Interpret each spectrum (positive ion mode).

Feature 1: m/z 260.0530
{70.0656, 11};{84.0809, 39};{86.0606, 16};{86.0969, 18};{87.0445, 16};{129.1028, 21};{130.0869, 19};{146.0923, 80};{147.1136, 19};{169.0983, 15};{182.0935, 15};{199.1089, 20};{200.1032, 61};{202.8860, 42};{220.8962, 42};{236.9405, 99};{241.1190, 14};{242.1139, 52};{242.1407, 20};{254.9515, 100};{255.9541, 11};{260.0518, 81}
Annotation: By mass alone: 87.0445 C4H7O2+, 70.0656 C4H8N+. No formula scored well. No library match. Observed at 0.3 min.

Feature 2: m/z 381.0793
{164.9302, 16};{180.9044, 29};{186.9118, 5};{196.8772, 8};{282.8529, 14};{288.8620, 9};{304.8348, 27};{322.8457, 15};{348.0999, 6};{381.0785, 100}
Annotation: Reads as inorganic or metal-containing ion. Estimated probability 0.80. Observed at 0.3 min.

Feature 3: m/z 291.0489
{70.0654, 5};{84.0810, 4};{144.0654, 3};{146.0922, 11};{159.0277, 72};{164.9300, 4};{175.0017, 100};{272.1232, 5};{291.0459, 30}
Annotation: Best ion formula, uncertain: C10H12KN4O4+. Another ion of the same compound would help confirm this. Estimated probability 0.57. Observed at 0.3 min.
Peak assignments: 70.0654 = C4H8N+; 291.0459 = C10H12KN4O4+ precursor

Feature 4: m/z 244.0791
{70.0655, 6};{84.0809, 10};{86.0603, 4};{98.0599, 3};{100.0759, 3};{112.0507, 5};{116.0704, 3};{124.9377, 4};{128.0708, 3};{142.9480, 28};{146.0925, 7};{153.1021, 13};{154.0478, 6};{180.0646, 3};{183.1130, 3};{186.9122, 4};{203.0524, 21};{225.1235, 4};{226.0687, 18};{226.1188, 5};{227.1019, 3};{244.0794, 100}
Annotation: C8H15NNaO6+; most likely C8H15NO6 as [M+Na]+. No structure assigned. Estimated probability 0.94. Observed at 0.3 min.
Peak assignments: 70.0655 = C4H8N+ (C4H7NaO6 lost); 84.0809 = C5H10N+ (C3H5NaO6 lost); 86.0603 = C4H8NO+ (C4H7NaO5 lost); 98.0599 = C5H8NO+ (C3H7NaO5 lost); 100.0759 = C5H10NO+ (C3H5NaO5 lost); 116.0704 = C5H10NO2+ (C3H5NaO4 lost); 128.0708 = C6H10NO2+ (C2H5NaO4 lost); 154.0478 = C5H9NNaO3+ (C3H6O3 lost); 203.0524 = C6H12NaO6+ (C2H3N lost); 226.0687 = C8H13NNaO5+ (H2O lost); 244.0794 = C8H15NNaO6+ precursor
Possible structures for C8H15NO6 [M+Na]+ (probability): 0.12 N-Acetyl-D-Mannosamine, CC(=O)NC(C=O)C(O)C(O)C(O)CO; 0.07 N-acetylglucosamine, CC(=O)NC1C(O)OC(CO)C(O)C1O; 0.81 not listed

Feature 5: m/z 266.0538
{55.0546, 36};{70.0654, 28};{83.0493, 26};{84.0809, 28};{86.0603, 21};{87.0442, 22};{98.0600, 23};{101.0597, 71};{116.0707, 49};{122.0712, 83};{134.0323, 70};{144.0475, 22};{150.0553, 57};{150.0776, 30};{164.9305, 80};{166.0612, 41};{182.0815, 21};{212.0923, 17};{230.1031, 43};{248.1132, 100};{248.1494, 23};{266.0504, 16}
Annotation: Best ion formula, uncertain: C9H13KN3O4+. Estimated probability 0.89. Observed at 0.3 min.
Peak assignments: 55.0546 = C4H7+; 70.0654 = C4H8N+ (C5H5KN2O4 lost); 83.0493 = C5H7O+ (C4H6KN3O3 lost); 84.0809 = C5H10N+ (C4H3KN2O4 lost); 86.0603 = C4H8NO+ (C5H5KN2O3 lost); 87.0442 = C4H7O2+ (C5H6KN3O2 lost); 98.0600 = C5H8NO+ (C4H5KN2O3 lost); 101.0597 = C5H9O2+ (C4H4KN3O2 lost); 116.0707 = C5H10NO2+ (C4H3KN2O2 lost); 122.0712 = C6H8N3+ (C3H5KO4 lost); 150.0553 = C8H8NO2+ (CH5KN2O2 lost); 166.0612 = C7H8N3O2+ (C2H5KO2 lost); 182.0815 = C9H12NO3+ (HKN2O lost)

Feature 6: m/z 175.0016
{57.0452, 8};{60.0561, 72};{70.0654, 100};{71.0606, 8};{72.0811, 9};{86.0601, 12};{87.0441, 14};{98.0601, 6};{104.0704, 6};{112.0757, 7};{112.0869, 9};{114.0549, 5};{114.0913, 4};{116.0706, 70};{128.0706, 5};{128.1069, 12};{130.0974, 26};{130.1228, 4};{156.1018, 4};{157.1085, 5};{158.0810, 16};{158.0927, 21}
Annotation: No formula scored well. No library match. Observed at 0.3 min.

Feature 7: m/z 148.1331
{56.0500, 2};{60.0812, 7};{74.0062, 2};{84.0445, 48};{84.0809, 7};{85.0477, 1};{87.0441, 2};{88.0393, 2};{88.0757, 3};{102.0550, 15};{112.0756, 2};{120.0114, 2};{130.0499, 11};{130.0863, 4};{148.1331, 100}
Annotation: Best ion formula, uncertain: C7H18NO2+. The call may need more than this one scan. Observed at 0.3 min.

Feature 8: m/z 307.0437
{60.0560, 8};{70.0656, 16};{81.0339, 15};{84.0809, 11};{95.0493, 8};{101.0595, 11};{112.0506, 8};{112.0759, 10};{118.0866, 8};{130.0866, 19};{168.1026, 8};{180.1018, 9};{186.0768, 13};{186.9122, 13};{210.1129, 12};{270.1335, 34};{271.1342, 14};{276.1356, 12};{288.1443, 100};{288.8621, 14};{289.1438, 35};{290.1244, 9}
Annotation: By mass alone: 130.0866 C6H12NO2+, 112.0506 C4H6N3O+, 101.0595 C5H9O2+, 95.0493 C6H7O+, 84.0809 C5H10N+, 81.0339 C5H5O+, 70.0656 C4H8N+. No formula scored well. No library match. Observed at 0.3 min.

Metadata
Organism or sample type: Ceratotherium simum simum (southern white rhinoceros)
MS platform: Q Exactive
Setting: zoo
Latitude and longitude as deposited: 32.88 N, 117.23 W
Health: healthy
Material: feces
Method: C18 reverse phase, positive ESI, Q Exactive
Extract: methanol-water (1:1)
Sex: female
Title: SD Zoo - Rhino fecal samples 2019
